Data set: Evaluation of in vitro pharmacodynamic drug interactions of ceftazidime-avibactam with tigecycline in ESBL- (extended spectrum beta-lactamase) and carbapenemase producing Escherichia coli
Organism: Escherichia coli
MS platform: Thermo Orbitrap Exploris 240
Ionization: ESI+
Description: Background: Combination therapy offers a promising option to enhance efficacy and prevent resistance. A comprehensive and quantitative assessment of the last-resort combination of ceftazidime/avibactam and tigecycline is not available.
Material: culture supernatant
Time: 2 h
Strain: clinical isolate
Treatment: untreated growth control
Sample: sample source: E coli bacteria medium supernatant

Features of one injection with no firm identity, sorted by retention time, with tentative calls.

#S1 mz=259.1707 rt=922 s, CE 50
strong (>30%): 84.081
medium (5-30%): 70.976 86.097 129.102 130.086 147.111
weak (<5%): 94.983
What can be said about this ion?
No confident match or formula.

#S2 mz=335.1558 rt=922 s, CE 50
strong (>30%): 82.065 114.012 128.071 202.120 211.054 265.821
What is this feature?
Ion formula C12H23N4O7+; adduct and structure open. This scan alone may not settle the call.
Structure candidates for C12H22N4O7 [M+H]+, most likely first: NCC(O)CCC(NC(=O)CNC(=O)C(N)CC(=O)O)C(=O)O (in silico) (0.08) | NCC(=O)NC(CC(=O)O)C(=O)NC(CCC(O)CN)C(=O)O (in silico) (0.03) | something else (0.89)

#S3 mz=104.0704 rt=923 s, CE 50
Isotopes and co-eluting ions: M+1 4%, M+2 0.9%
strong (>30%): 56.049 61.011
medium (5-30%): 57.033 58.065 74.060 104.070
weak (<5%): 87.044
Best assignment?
Main product ions: 74.060 C3H8NO+, 58.065 C3H8N+, 57.033 C3H5O+, 56.049 C3H6N+. Ion C4H10NO2+, likely [M+H]+ of C4H9NO2; structure open.
Structure candidates for C4H9NO2 [M+H]+, most likely first: (3-aminooxetan-3-yl)methanol, NC1(CO)COC1 (0.11) | something else (0.89)

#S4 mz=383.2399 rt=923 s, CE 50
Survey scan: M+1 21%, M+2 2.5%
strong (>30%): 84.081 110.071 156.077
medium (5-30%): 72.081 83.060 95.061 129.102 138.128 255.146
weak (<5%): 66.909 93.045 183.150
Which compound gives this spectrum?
Tentatively CC(C)C(NC(=O)C(N)CCCCN)C(=O)NC(Cc1cnc[nH]1)C(=O)O or a related isomer (C17H30N6O4, [M+H]+). Class: Polypeptides.
Structure candidates for C17H30N6O4 [M+H]+, most likely first: CC(C)C(NC(=O)C(N)CCCCN)C(=O)NC(Cc1cnc[nH]1)C(=O)O (0.62) | something else (0.38)

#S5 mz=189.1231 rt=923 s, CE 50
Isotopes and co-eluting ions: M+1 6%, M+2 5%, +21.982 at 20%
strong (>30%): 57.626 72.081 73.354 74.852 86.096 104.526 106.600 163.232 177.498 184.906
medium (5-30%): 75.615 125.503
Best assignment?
Ion formula C8H17N2O3+; adduct and structure open. Possibly formed in the source. Much of the strong signal is not assigned to this ion.

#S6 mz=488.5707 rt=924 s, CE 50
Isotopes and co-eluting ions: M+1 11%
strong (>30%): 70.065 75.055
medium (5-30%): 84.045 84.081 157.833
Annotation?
Fragments with one fitting formula: 84.081 C5H10N+, 84.045 C4H6NO+, 75.055 C2H7N2O+, 70.065 C4H8N+. Often a marker: 84.081 (lysine or pipecolate immonium), 84.045 (glutamate or glutamine fragment), 70.065 (proline immonium); isomers are possible.

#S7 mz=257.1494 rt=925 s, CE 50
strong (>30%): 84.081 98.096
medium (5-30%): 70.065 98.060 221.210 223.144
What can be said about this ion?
Ion C12H21N2O4+, likely [M+H]+ of C12H20N2O4; structure open. Class: Carboxylic acids and derivatives. The spectrum may be mixed.
Structure candidates for C12H20N2O4 [M+H]+, most likely first: CCC(C)C(NC(=O)CN1CCCC1=O)C(=O)O (0.10) | CC(C)CC(NC(=O)C1CCCN1C=O)C(=O)O (in silico) (0.06) | CCC(C)C(NC(=O)C1CCCN1C=O)C(=O)O (in silico) (0.05) | CC(C)CC(NC(=O)CN1CCCC1=O)C(=O)O (0.03) | something else (0.76)

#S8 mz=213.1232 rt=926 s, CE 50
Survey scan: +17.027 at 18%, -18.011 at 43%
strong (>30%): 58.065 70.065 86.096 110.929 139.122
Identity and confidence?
Fragment formulas: 139.122 C8H15N2+, 86.096 C5H12N+, 70.065 C4H8N+, 58.065 C3H8N+. Ion formula probably C10H17N2O3+.

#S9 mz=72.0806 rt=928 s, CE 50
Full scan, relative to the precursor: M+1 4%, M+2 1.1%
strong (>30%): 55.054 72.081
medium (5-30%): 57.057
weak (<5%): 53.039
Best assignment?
Ion formula C4H10N+; adduct and structure open.

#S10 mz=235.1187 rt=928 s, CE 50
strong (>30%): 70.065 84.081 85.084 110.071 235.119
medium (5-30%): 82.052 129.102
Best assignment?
Peaks explained: 110.071 C5H8N3+, 84.081 C5H10N+, 70.065 C4H8N+. Likely Cyclo(his-pro), O=C1C(Cc2cnc[nH]2)N=C(O)C2CCCN12 (C11H14N4O2, [M+H]+). Class: Carboxylic acids and derivatives. The spectrum may be mixed.
Structure candidates for C11H14N4O2 [M+H]+, most likely first: Cyclo(his-pro), O=C1C(Cc2cnc[nH]2)N=C(O)C2CCCN12 (0.88) | something else (0.12)

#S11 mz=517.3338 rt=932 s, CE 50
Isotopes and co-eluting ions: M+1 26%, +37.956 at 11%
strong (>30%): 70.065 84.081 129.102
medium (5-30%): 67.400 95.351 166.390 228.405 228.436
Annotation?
Ion formula C23H45N6O7+; adduct and structure open. Class: Polypeptides. This scan alone may not settle the call.

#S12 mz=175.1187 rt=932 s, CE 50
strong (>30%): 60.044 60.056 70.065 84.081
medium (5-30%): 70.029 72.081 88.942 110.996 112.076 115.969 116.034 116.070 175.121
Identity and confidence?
Likely Arginine, NC(N)=NCCCC(N)C(=O)O (C6H14N4O2, [M+H]+). Class: Carboxylic acids and derivatives. The spectrum may be mixed.
Structure candidates for C6H14N4O2 [M+H]+, most likely first: Arginine, NC(N)=NCCCC(N)C(=O)O (0.72) | something else (0.28)

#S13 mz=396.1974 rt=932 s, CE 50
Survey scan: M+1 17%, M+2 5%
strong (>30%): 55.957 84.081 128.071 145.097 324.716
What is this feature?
Ion C15H30N3O9+, likely [M+H]+ of C15H29N3O9; structure open. This scan alone may not settle the call.

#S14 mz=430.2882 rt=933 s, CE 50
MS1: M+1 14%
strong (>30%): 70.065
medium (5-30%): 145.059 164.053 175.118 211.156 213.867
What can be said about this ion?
Fragments with one fitting formula: 70.065 C4H8N+. Often a marker: 70.065 (proline immonium); isomers are possible.

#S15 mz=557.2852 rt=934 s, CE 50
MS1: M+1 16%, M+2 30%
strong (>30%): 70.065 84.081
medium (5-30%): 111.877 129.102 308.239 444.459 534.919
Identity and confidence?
Ranked ion formulas (unconfirmed): C30H41N2O8+ (61% of fragment height). Fragments with one fitting formula: 129.102 C6H13N2O+, 84.081 C5H10N+, 70.065 C4H8N+. Often a marker: 84.081 (lysine or pipecolate immonium), 70.065 (proline immonium); isomers are possible.
